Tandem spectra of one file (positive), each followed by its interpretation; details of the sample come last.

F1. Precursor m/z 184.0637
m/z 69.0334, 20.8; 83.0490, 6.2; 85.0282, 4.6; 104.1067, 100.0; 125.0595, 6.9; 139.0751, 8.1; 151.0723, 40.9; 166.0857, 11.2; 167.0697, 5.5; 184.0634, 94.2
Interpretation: Tentatively choline sulfate, C[N+](C)(C)CCOS(=O)(=O)[O-] (C5H13NO4S, [M+H]+). Likely class: Organic sulfuric acids and derivatives. A better scan would help confirm this. tR 0.3 min.
Annotated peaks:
69.0334 = C4H5O+
83.0490 = C5H7O+
85.0282 = C4H5O2+
104.1067 = C5H14NO+
184.0634 = precursor
Candidates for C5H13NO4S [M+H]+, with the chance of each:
choline sulfate, C[N+](C)(C)CCOS(=O)(=O)[O-]: 66%
other: 34%

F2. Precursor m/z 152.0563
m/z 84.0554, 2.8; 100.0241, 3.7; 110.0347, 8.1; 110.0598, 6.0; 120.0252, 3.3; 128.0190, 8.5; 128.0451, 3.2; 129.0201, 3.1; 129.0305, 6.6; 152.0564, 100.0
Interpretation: The ion is C5H6N5O+. tR 0.3 min.

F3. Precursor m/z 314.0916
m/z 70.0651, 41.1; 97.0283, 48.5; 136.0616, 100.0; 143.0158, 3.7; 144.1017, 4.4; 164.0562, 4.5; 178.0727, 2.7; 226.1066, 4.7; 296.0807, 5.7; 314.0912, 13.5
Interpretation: Tentatively 5'-Deoxy-5'-(methylsulfinyl)adenosine, C[S+]([O-])CC1OC(n2cnc3c(N)ncnc32)C(O)C1O (C11H15N5O4S, [M+H]+). Likely class: 5'-deoxyribonucleosides. tR 0.4 min.
Annotated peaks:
70.0651 = C4H8N+
97.0283 = C5H5O2+
136.0616 = C5H6N5+
144.1017 = C7H14NO2+
164.0562 = C6H6N5O+
296.0807 = C11H14N5O3S+
314.0912 = precursor
Candidates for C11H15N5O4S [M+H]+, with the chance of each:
5'-Deoxy-5'-(methylsulfinyl)adenosine, C[S+]([O-])CC1OC(n2cnc3c(N)ncnc32)C(O)C1O: 69%
other: 31%

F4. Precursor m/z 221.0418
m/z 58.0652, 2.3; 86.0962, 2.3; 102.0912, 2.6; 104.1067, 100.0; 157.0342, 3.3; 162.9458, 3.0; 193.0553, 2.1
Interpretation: The ion is C6H14KO6+. This ion alone may not settle the call. Much of the strong signal is not assigned to this ion. tR 0.2 min.

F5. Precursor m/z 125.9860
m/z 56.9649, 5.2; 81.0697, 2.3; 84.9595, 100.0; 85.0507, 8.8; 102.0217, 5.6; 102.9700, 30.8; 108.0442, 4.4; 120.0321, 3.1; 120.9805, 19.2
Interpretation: Likely calcium adduct ion: CaC3H4NO2+. tR 0.2 min.

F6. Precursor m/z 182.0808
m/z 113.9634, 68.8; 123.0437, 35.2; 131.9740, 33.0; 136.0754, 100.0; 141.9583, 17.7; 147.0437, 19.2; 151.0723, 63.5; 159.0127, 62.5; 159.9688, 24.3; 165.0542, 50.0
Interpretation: Tentatively Tyrosine, NC(Cc1ccc(O)cc1)C(=O)O (C9H11NO3, [M+H]+). Much of the strong signal is not assigned to this ion. tR 0.4 min.

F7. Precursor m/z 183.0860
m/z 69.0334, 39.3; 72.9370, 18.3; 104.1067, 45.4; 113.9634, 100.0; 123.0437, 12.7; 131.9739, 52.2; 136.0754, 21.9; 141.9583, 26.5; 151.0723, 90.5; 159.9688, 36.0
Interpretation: The ion is C6H15O6+. A better scan would help confirm this. Much of the strong signal is not assigned to this ion. tR 0.3 min.

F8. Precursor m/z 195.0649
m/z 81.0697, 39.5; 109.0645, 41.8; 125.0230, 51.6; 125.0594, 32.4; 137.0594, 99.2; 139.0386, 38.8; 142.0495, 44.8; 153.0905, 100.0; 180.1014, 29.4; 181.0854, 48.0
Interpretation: Ion C10H11O4+, likely [M+H]+ of C10H10O4; structure open. tR 0.4 min.
Annotated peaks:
81.0697 = C6H9+
109.0645 = C7H9O+
125.0230 = C6H5O3+
125.0594 = C7H9O2+
137.0594 = C8H9O2+
139.0386 = C7H7O3+

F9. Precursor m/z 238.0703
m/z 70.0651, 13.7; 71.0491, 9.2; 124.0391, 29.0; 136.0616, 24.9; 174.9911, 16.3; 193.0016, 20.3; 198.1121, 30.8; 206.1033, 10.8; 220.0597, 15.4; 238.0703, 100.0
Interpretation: Ion formula probably C11H12NO5+. This ion alone may not settle the call. tR 0.3 min.

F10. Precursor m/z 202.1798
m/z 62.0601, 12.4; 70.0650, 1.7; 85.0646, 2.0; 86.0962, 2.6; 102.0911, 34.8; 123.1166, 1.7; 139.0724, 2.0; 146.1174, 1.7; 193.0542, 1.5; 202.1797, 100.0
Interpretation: Likely 4-Hydroxy-1-(2-hydroxyethyl)-2,2,6,6-tetramethylpiperidine, CC1(C)CC(O)CC(C)(C)N1CCO (C11H23NO2, [M+H]+). Likely class: Piperidines. tR 0.3 min.
Annotated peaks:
62.0601 = C2H8NO+
70.0650 = C4H8N+
85.0646 = C5H9O+
86.0962 = C5H12N+
102.0911 = C5H12NO+
123.1166 = C9H15+
146.1174 = C7H16NO2+
202.1797 = precursor
Candidates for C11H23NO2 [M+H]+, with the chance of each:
4-Hydroxy-1-(2-hydroxyethyl)-2,2,6,6-tetramethylpiperidine, CC1(C)CC(O)CC(C)(C)N1CCO: 76%
1-(2-hydroxyethyl)-2,2,5,6-tetramethylpiperidin-4-ol, CC1C(O)CC(C)(C)N(CCO)C1C: 4%
1-(2-hydroxyethyl)-2,2,5,5-tetramethylpiperidin-4-ol, CC1(C)CN(CCO)C(C)(C)CC1O: 4%
other: 16%

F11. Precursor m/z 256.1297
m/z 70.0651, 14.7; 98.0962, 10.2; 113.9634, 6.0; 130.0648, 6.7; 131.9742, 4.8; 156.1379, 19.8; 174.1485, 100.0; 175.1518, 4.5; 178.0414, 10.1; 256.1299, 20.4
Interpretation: By mass alone: 174.1485 C9H20NO2+, 156.1379 C9H18NO+, 130.0648 C9H8N+, 98.0962 C6H12N+, 70.0651 C4H8N+. tR 0.4 min.

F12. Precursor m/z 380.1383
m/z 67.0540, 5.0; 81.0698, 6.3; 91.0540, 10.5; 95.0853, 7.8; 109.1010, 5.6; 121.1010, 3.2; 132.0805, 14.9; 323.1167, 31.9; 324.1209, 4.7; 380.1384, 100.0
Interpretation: Likely Benzomalvin B, CN1C(=O)c2ccccc2-n2c(nc3ccccc3c2=O)C1=Cc1ccccc1 (C24H17N3O2, [M+H]+). Likely class: Pyrimidodiazepines. tR 0.2 min.
Annotated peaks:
67.0540 = C5H7+
81.0698 = C6H9+
91.0540 = C7H7+ benzyl/tropylium
132.0805 = C9H10N+
323.1167 = C22H15N2O+
380.1384 = precursor
Candidates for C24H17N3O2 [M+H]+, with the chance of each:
Benzomalvin B, CN1C(=O)c2ccccc2-n2c(nc3ccccc3c2=O)C1=Cc1ccccc1: 82%
other: 18%

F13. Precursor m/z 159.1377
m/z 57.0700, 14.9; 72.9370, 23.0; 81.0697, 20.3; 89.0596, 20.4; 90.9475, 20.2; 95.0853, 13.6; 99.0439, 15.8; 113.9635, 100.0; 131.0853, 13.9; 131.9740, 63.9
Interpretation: Ion C9H19O2+, likely [M+H]+ of C9H18O2; structure open. Much of the strong signal is not assigned to this ion. tR 0.2 min.

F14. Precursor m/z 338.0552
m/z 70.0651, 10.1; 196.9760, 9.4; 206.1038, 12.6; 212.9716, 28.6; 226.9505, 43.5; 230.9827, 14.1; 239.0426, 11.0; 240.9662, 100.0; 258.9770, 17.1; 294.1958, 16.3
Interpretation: Reads as inorganic or metal-containing ion. tR 0.4 min.

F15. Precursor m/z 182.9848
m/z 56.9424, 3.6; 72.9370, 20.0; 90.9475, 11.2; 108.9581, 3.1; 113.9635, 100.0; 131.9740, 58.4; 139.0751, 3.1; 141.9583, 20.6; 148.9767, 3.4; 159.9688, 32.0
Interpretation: Reads as inorganic or metal-containing ion. tR 0.2 min.

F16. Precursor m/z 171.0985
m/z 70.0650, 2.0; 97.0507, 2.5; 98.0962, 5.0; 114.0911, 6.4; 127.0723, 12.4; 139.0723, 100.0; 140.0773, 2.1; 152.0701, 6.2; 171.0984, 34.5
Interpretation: Likely 2-N-(methoxymethyl)-1,3,5-triazine-2,4,6-triamine, COCNc1nc(N)nc(N)n1 (C5H10N6O, [M+H]+). Likely class: Triazines. tR 0.3 min.
Candidates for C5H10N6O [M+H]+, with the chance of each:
2-N-(methoxymethyl)-1,3,5-triazine-2,4,6-triamine, COCNc1nc(N)nc(N)n1: 72%
other: 28%

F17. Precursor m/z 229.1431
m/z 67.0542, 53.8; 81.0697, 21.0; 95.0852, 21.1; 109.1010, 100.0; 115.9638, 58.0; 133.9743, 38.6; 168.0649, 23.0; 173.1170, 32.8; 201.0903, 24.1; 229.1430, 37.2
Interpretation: By mass alone: 173.1170 C9H17O3+, 109.1010 C8H13+, 95.0852 C7H11+, 81.0697 C6H9+, 67.0542 C5H7+. tR 0.2 min.

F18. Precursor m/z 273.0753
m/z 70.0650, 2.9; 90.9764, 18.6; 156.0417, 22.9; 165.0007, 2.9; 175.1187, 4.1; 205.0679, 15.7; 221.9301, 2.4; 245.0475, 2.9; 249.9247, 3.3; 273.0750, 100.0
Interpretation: By mass alone: 70.0650 C4H8N+. tR 0.2 min.

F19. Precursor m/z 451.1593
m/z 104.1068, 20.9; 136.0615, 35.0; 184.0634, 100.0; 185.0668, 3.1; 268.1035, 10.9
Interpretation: By mass alone: 136.0615 C5H6N5+, 104.1068 C5H14NO+. Commonly read as 136.0615 (protonated adenine), 104.1068 (choline), though other structures fit. tR 0.3 min.

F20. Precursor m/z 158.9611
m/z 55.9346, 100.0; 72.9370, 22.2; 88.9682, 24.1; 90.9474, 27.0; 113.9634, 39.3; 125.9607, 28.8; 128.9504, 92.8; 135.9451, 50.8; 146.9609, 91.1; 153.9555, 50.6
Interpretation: Reads as inorganic or metal-containing ion. tR 0.2 min.

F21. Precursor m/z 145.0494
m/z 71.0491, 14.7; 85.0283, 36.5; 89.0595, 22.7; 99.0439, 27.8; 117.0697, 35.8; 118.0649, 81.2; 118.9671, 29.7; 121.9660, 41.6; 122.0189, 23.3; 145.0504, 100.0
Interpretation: The ion is C6H9O4+. tR 0.2 min.

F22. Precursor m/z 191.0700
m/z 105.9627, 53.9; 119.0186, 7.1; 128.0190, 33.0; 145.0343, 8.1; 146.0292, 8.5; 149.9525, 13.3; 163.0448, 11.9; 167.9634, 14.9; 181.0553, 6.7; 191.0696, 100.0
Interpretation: Ion formula probably C11H11O3+. A better scan would help confirm this. tR 0.2 min.

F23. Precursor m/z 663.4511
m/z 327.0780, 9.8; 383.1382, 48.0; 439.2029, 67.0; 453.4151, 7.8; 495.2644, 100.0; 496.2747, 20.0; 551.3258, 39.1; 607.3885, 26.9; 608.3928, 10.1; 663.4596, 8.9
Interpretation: [M+H]+ of C42H63O4P; probably Tris(2,4-di-tert-butylphenyl)phosphate, CC(C)(C)c1ccc(OP(=O)(Oc2ccc(C(C)(C)C)cc2C(C)(C)C)Oc2ccc(C(C)(C)C)cc2C(C)(C)C)c(C(C)(C)C)c1 or a near isomer. tR 0.2 min.
Annotated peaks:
327.0780 = C18H16O4P+
439.2029 = C26H32O4P+
495.2644 = C30H40O4P+
551.3258 = C34H48O4P+
607.3885 = C38H56O4P+
663.4596 = precursor
Candidates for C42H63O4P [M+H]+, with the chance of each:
Tris(2,4-di-tert-butylphenyl)phosphate, CC(C)(C)c1ccc(OP(=O)(Oc2ccc(C(C)(C)C)cc2C(C)(C)C)Oc2ccc(C(C)(C)C)cc2C(C)(C)C)c(C(C)(C)C)c1: 41%
other: 59%

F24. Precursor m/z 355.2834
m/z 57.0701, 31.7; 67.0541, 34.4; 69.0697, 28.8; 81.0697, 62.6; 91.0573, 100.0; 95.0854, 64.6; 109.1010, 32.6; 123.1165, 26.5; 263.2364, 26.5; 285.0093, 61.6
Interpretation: The ion is C21H39O4+. Likely class: Glycerolipids. tR 0.2 min.
Annotated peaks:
57.0701 = C4H9+
67.0541 = C5H7+
69.0697 = C5H9+
81.0697 = C6H9+
95.0854 = C7H11+
109.1010 = C8H13+
123.1165 = C9H15+
263.2364 = C18H31O+

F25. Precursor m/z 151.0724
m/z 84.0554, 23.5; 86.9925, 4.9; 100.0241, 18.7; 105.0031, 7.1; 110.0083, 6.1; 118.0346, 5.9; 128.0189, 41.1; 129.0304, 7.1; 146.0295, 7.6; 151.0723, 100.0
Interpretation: By mass alone: 84.0554 C3H6N3+. tR 0.3 min.

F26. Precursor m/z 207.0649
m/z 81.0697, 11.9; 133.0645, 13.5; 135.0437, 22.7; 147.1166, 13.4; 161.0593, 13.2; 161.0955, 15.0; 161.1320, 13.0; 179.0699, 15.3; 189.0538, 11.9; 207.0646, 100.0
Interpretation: Losses from the precursor: H2O to 189.0538, CO to 179.0699, CH2O2 to 161.0593, C2H2O3 to 133.0645. By mass alone: 81.0697 C6H9+. tR 0.2 min.

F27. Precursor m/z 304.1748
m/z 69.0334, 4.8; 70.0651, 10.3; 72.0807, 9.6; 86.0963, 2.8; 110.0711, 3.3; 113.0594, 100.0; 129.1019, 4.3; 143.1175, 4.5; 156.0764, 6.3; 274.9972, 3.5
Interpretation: Tentatively C=C(C)C(=O)OCCOCCOCCOC(=O)C(=C)C (C14H22O6, [M+NH4]+). Likely class: Carboxylic acids and derivatives. tR 0.4 min.
Annotated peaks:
69.0334 = C4H5O+
113.0594 = C6H9O2+
Candidates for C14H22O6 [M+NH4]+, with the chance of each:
C=C(C)C(=O)OCCOCCOCCOC(=O)C(=C)C: 59%
other: 41%

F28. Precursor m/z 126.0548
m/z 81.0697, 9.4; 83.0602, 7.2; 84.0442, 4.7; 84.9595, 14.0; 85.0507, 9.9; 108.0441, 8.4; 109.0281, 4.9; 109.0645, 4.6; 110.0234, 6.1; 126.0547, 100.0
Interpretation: Ion C6H8NO2+, likely [M+H]+ of C6H7NO2; structure open. tR 0.3 min.

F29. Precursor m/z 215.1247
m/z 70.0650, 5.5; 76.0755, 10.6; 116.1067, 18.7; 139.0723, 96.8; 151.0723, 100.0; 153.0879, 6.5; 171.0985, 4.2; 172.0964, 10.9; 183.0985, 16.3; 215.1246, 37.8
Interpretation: Tentatively 2-N,4-N-bis(methoxymethyl)-1,3,5-triazine-2,4,6-triamine, COCNc1nc(N)nc(NCOC)n1 (C7H14N6O2, [M+H]+). Likely class: Triazines. tR 0.3 min.
Annotated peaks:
70.0650 = C4H8N+
76.0755 = C3H10NO+
183.0985 = C6H11N6O+
215.1246 = precursor
Candidates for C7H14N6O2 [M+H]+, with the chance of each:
2-N,4-N-bis(methoxymethyl)-1,3,5-triazine-2,4,6-triamine, COCNc1nc(N)nc(NCOC)n1: 67%
2-N,2-N-bis(methoxymethyl)-1,3,5-triazine-2,4,6-triamine, COCN(COC)c1nc(N)nc(N)n1: 10%
other: 23%

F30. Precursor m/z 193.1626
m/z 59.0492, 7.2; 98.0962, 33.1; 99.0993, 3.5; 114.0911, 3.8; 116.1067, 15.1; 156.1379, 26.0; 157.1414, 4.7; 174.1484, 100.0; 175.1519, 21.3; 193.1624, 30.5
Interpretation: Likely Triisopropanolamine, CC(O)CN(CC(C)O)CC(C)O (C9H21NO3, [M+H]+). Likely class: Organonitrogen compounds. The selected precursor is its M+1 isotope peak. tR 0.3 min.

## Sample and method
Source given for the study: Alternaria
Acquired on: Q Exactive
Study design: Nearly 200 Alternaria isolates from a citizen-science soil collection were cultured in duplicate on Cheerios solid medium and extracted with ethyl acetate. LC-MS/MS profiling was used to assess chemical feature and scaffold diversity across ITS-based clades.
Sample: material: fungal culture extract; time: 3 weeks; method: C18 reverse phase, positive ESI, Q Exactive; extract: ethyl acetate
Data set: Chemical and Genetic Fungal Diversity
Keywords: LCMS, ALTERNARIA
